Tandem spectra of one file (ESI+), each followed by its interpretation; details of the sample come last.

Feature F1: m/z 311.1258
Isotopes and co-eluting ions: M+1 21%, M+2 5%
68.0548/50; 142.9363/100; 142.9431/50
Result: Ion formula probably C19H19O4+. May be an in-source fragment. Some main peaks are unassigned, so the spectrum may be mixed. RT 23 s.

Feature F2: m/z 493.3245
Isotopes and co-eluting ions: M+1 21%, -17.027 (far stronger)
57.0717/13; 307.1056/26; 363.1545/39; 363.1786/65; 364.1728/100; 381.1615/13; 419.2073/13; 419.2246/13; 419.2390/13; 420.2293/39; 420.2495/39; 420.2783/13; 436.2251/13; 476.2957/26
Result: Ion formula probably C28H47NO4P+. What was isolated is the M+1 isotope of that ion. RT 23 s.

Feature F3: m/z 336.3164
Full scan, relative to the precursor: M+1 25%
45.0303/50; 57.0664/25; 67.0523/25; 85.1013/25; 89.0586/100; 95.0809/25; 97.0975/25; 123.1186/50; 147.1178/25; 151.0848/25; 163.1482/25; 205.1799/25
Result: Fragments with one fitting formula: 89.0586 C4H9O2+, 85.1013 C6H13+. RT 25 s.

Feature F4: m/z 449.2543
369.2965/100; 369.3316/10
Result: Ion formula probably C20H42NaO7S+. Confidence 0.51. RT 25 s.
Possible structures for C20H42O7S [M+Na]+ (probability): 0.22 2-[2-(2-tetradecoxyethoxy)ethoxy]ethyl hydrogen sulfate, CCCCCCCCCCCCCCOCCOCCOCCOS(=O)(=O)O; 0.78 not listed

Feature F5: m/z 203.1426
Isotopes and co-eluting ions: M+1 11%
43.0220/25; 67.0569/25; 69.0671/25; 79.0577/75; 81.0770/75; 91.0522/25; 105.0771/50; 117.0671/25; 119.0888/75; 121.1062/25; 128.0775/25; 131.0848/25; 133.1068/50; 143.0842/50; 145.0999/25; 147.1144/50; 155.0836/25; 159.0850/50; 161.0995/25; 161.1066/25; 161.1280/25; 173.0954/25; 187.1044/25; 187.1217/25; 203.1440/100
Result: Ion formula C14H19O+; adduct and structure open. May be an in-source fragment. Some main peaks are unassigned, so the spectrum may be mixed. RT 27 s.

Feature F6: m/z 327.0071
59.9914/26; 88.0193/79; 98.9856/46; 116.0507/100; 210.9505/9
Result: Ion formula probably C9H19Cl3O4P+. This spectrum alone may not be enough to confirm it. Some main peaks are unassigned, so the spectrum may be mixed. RT 29 s.

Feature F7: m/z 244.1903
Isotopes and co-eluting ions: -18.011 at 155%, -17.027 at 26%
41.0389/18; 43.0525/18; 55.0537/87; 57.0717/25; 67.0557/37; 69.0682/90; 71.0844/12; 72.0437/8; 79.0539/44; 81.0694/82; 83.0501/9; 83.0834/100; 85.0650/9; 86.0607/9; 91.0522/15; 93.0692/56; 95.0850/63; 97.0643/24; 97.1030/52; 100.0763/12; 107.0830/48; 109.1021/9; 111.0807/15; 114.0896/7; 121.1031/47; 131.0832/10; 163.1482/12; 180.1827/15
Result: Ion formula C13H26NO3+; adduct and structure open. This ion alone may not settle the call. Some main peaks are unassigned, so the spectrum may be mixed. RT 30 s.

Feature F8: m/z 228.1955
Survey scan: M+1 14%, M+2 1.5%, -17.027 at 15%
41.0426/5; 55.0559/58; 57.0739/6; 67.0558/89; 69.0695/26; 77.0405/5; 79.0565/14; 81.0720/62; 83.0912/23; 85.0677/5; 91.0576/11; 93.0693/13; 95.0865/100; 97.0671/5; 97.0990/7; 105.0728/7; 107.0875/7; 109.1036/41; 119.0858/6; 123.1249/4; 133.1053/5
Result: Ion formula probably C13H26NO2+. This spectrum alone may not be enough to confirm it. Some main peaks are unassigned, so the spectrum may be mixed. RT 31 s.

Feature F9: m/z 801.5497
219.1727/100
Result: Tentatively Irganox 3114, CC(C)(C)c1cc(Cn2c(=O)n(Cc3cc(C(C)(C)C)c(O)c(C(C)(C)C)c3)c(=O)n(Cc3cc(C(C)(C)C)c(O)c(C(C)(C)C)c3)c2=O)cc(C(C)(C)C)c1O or a related isomer (C48H69N3O6, [M+NH4]+). Confidence 0.51. RT 32 s.
Possible structures for C48H69N3O6 [M+NH4]+ (probability): 0.44 Irganox 3114, CC(C)(C)c1cc(Cn2c(=O)n(Cc3cc(C(C)(C)C)c(O)c(C(C)(C)C)c3)c(=O)n(Cc3cc(C(C)(C)C)c(O)c(C(C)(C)C)c3)c2=O)cc(C(C)(C)C)c1O; 0.56 not listed

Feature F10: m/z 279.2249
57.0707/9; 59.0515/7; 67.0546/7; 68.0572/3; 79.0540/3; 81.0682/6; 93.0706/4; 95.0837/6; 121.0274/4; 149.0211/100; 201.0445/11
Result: Fragments with one fitting formula: 67.0546 C5H7+, 57.0707 C4H9+. RT 33 s.

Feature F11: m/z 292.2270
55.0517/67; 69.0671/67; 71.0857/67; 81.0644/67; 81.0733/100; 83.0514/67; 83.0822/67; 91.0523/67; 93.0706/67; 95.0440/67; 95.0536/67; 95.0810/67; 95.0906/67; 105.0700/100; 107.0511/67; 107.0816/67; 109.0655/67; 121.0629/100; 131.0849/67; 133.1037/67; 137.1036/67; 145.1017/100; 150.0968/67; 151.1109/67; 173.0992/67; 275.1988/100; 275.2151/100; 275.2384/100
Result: Fragment formulas: 275.1988 C18H27O2+, 145.1017 C11H13+, 105.0700 C8H9+, 71.0857 C5H11+. Ion formula probably C18H30NO2+. Some main peaks are unassigned, so the spectrum may be mixed. RT 33 s.

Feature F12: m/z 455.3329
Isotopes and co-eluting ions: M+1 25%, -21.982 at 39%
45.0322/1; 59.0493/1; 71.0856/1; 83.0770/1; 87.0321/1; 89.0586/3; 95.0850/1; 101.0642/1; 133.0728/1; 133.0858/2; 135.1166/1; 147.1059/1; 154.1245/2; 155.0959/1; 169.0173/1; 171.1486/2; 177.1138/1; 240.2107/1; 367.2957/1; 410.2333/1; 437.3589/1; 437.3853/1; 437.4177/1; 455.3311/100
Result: Fragments with one fitting formula: 135.1166 C10H15+, 89.0586 C4H9O2+, 71.0856 C5H11+, 59.0493 C3H7O+, 45.0322 C2H5O+. RT 34 s.

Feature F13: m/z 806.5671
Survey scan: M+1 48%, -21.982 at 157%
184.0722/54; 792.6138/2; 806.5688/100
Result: Likely formula C46H80NO8P ([M+H]+, ion C46H81NO8P+). Class: Glycerophospholipids. Confidence 0.81. RT 35 s.

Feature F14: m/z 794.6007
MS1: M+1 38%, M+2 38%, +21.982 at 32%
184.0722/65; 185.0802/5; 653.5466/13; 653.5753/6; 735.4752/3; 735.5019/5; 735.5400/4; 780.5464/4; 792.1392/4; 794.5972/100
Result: Fragment formulas: 185.0802 C9H13O4+, 184.0722 C5H15NO4P+. Ion formula probably C46H85NO7P+. Confidence 0.83. RT 37 s.

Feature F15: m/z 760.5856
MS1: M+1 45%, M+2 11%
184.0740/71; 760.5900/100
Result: Likely formula C42H82NO8P ([M+H]+, ion C42H83NO8P+). Class: Glycerophospholipids. A better scan would help confirm this. Confidence 0.75. RT 39 s.

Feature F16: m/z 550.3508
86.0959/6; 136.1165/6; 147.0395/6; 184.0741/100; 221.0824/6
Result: Fragment formulas: 221.0824 C12H13O4+, 86.0959 C5H12N+. Ion formula probably C27H53NO8P+. Confidence 0.53. RT 40 s.

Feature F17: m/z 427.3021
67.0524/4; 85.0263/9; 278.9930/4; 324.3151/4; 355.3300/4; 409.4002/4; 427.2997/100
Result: Ion formula probably C22H44NaO6+. This ion alone may not settle the call. RT 43 s.

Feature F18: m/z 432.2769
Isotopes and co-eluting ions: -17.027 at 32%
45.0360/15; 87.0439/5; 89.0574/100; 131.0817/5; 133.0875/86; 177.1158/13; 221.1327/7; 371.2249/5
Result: Ion formula C18H42NO10+; adduct and structure open. A better scan would help confirm this. Some main peaks are unassigned, so the spectrum may be mixed. RT 43 s.

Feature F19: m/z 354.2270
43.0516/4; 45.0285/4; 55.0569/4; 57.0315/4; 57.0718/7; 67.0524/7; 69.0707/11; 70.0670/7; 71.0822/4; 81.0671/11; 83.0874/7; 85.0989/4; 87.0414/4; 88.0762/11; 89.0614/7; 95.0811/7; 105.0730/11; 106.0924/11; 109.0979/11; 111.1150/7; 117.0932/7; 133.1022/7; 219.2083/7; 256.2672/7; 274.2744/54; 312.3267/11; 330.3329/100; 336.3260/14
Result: Fragments with one fitting formula: 88.0762 C4H10NO+, 69.0707 C5H9+. The spectrum may be mixed. RT 44 s.

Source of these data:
Organism: Homo sapiens
Instrument: ABI Sciex 6600 TripleTOF
Sample: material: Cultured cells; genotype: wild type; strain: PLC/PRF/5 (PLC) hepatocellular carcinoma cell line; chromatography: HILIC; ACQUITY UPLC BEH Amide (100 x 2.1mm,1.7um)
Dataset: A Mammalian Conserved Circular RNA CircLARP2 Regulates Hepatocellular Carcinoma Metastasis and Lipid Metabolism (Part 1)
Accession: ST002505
